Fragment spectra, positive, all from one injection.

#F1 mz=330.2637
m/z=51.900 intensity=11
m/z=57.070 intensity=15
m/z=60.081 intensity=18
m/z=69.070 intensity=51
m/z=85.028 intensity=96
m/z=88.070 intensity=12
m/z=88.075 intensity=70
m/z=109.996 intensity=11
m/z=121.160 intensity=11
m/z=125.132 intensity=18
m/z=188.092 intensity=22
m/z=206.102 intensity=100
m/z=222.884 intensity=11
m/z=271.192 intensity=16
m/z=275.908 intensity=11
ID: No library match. No confident formula. Fragments with one fitting formula: 125.132 C9H17+, 88.075 C4H10NO+, 85.028 C4H5O2+, 69.070 C5H9+, 60.081 C3H10N+, 57.070 C4H9+. The spectrum may be mixed. Elutes at 62 s. Collision energy 30.

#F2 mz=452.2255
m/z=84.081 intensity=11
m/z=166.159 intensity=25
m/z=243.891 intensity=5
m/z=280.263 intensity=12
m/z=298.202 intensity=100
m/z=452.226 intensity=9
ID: C21H35NNaO8+; most likely C21H35NO8 as [M+Na]+. No structure assigned. This scan alone may not settle the call. (p = 0.73). Elutes at 62 s. Collision energy 30.
Fragment ions: m/z 452.226 precursor; m/z 298.202 C16H28NO4+ loss of C5H7NaO4; m/z 280.263 C18H34NO+ loss of C3HNaO7; m/z 166.159 C11H20N+; m/z 84.081 C5H10N+
Ranked candidates for C21H35NO8 [M+Na]+: COC(=O)CCC(=O)OCCN1C(C)(C)CC(OC(=O)CCC(=O)OC)CC1(C)C (37%); something else (63%)

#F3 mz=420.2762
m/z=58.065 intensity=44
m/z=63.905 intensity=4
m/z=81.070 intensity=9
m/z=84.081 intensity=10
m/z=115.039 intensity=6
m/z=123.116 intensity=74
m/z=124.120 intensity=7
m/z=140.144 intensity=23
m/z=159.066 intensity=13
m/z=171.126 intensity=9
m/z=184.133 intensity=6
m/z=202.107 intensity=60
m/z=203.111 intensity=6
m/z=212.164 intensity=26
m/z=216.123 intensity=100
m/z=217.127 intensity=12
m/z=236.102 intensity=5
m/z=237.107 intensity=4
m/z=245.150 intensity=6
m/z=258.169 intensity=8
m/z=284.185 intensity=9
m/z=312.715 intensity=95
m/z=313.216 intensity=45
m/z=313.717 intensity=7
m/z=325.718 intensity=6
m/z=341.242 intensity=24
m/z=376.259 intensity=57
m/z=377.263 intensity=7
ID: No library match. No confident formula. Fragments with one fitting formula: 140.144 C9H18N+, 123.116 C9H15+, 115.039 C5H7O3+, 84.081 C5H10N+, 81.070 C6H9+, 58.065 C3H8N+. The spectrum may be mixed. Elutes at 62 s. Collision energy 30.

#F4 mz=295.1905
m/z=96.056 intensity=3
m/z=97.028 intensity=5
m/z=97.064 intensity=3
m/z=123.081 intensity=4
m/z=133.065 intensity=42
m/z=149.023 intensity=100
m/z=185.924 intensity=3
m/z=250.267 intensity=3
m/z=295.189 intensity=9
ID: Tentative composition C17H27O4+. This scan alone may not settle the call. (p = 0.73) The spectrum may be mixed. Elutes at 63 s. Collision energy 30.
Fragment ions: m/z 295.189 precursor; m/z 149.023 C8H5O3+ loss of C9H22O; m/z 133.065 C9H9O+ loss of C8H18O3; m/z 97.028 C5H5O2+ loss of C12H22O2

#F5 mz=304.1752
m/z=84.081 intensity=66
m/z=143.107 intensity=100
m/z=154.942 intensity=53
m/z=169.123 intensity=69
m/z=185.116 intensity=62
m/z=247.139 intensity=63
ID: Tentative composition C14H26NO6+. This scan alone may not settle the call. (p = 0.78) The spectrum may be mixed. Elutes at 63 s. Collision energy 30.
Fragment ions: m/z 185.116 C10H17O3+ loss of C4H9NO3; m/z 143.107 C8H15O2+ loss of C6H11NO4; m/z 84.081 C5H10N+

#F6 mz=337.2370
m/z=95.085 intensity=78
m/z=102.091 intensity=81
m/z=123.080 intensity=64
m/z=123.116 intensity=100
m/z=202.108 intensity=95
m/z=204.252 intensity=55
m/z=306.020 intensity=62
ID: The ion is C20H33O4+. This scan alone may not settle the call. Some main peaks are unassigned, so the spectrum may be mixed. The spectrum may be mixed. Elutes at 63 s. Collision energy 30.

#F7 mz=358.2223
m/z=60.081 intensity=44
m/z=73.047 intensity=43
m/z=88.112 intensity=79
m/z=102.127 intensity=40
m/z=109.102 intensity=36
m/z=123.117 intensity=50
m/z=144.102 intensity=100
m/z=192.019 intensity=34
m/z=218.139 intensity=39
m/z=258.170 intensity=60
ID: Tentative composition C18H32NO6+. (p = 0.69) The spectrum may be mixed. Elutes at 63 s. Collision energy 30.
Fragment ions: m/z 258.170 C13H24NO4+ loss of C5H8O2; m/z 218.139 C10H20NO4+ loss of C8H12O2; m/z 144.102 C7H14NO2+; m/z 123.117 C9H15+; m/z 102.127 C6H16N+; m/z 88.112 C5H14N+; m/z 60.081 C3H10N+

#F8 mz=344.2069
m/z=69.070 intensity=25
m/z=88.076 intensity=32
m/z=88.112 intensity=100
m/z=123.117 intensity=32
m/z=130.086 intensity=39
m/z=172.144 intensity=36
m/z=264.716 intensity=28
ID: Tentative composition C17H30NO6+. This scan alone may not settle the call. (p = 0.81). Elutes at 63 s. Collision energy 30.
Fragment ions: m/z 130.086 C6H12NO2+; m/z 123.117 C9H15+; m/z 88.112 C5H14N+; m/z 88.076 C4H10NO+; m/z 69.070 C5H9+

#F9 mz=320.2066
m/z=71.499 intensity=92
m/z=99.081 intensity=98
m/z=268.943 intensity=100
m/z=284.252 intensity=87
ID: Tentative composition C15H30NO6+. This scan alone may not settle the call. Some main peaks are unassigned, so the spectrum may be mixed. The spectrum may be mixed. Elutes at 63 s. Collision energy 30.

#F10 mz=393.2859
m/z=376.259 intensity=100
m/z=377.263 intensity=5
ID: Tentative composition C21H37N4O3+. (p = 0.60). Elutes at 63 s. Collision energy 30.
Fragment ions: m/z 376.259 C21H34N3O3+ loss of NH3
Ranked candidates for C21H33N3O3 [M+NH4]+: CC(C)(C)C(=O)Nc1cc(NC(=O)C(C)(C)C)cc(NC(=O)C(C)(C)C)c1 (46%); something else (54%)

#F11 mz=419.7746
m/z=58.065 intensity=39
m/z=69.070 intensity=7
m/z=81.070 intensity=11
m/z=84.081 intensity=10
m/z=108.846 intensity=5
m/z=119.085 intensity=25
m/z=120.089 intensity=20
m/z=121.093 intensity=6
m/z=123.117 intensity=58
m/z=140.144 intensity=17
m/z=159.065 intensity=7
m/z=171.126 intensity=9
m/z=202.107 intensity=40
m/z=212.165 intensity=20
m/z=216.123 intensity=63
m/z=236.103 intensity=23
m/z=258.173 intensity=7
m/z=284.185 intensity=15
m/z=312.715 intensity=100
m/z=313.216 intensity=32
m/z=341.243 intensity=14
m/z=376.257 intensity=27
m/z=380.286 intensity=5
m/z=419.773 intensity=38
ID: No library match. No confident formula. Fragments with one fitting formula: 159.065 C7H11O4+, 123.117 C9H15+, 119.085 C9H11+, 84.081 C5H10N+, 81.070 C6H9+, 69.070 C5H9+, 58.065 C3H8N+. Elutes at 64 s. Collision energy 30.

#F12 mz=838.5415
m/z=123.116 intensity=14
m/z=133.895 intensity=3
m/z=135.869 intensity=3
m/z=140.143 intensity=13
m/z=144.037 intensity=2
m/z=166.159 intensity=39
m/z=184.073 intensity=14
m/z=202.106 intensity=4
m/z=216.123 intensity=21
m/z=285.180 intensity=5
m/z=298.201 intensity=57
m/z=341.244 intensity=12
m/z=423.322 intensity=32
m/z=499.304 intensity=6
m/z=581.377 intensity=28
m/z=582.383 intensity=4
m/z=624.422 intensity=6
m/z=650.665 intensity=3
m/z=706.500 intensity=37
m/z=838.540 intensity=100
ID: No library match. No confident formula. Losses from the precursor: C5H8O4 to 706.500. Fragments with one fitting formula: 166.159 C11H20N+, 140.143 C9H18N+. Elutes at 64 s. Collision energy 30.

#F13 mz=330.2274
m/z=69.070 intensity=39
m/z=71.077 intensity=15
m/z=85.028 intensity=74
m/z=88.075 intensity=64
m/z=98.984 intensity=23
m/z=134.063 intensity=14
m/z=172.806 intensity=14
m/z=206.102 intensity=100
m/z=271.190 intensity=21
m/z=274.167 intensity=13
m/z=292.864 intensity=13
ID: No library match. Ranked ion formulas (unconfirmed): C17H32NO5+ 0.81. Under C17H32NO5+: fragment formulas: 271.190 C15H27O4+, 206.102 C8H16NO5+, 88.075 C4H10NO+, 85.028 C4H5O2+, 69.070 C5H9+. Elutes at 64 s. Collision energy 30.

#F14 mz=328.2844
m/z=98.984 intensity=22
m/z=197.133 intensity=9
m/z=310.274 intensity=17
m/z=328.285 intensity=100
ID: Tentative composition C19H38NO3+. The spectrum may be mixed. Elutes at 64 s. Collision energy 30.

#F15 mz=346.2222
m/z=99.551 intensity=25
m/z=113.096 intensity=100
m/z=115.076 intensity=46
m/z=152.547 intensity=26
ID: Tentative composition C17H32NO6+. (p = 0.63). Elutes at 64 s. Collision energy 30.
Fragment ions: m/z 115.076 C6H11O2+; m/z 113.096 C7H13O+

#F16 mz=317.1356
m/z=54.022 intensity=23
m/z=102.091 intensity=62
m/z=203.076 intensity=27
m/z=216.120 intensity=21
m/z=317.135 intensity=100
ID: The ion is C16H22NaO5+. Another ion of the same compound would help confirm this. Elutes at 64 s. Collision energy 30.

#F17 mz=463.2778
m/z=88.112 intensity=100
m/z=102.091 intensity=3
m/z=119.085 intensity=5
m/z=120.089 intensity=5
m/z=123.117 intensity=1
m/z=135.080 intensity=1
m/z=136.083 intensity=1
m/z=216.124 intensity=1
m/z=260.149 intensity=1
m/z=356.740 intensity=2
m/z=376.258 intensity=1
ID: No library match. No confident formula. Fragments with one fitting formula: 119.085 C9H11+, 88.112 C5H14N+. The spectrum may be mixed. Elutes at 64 s. Collision energy 30.

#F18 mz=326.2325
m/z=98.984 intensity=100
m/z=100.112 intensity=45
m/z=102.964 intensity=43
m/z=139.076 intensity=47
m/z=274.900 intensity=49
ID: The ion is C18H32NO4+. This scan alone may not settle the call. Some main peaks are unassigned, so the spectrum may be mixed. The spectrum may be mixed. Elutes at 64 s. Collision energy 30.

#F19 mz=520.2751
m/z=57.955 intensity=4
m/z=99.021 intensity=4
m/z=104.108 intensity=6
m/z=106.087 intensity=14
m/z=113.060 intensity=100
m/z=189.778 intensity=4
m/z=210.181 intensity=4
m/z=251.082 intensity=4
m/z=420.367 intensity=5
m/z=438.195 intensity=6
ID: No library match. No confident formula. Fragments with one fitting formula: 113.060 C6H9O2+, 106.087 C4H12NO2+. Elutes at 64 s. Collision energy 30.

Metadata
Organism or sample type: Caenorhabditis elegans
Acquired on: Thermo Orbitrap ID-X Tribrid
Run details: material: whole worms (day 1 adults); medium: NGM plates with OP50, 51 mM NaCl; time: day 1 adult; method: positive mode lipidomics, C18; genotype: wild type; sample source: C.Elegans tissue
Title: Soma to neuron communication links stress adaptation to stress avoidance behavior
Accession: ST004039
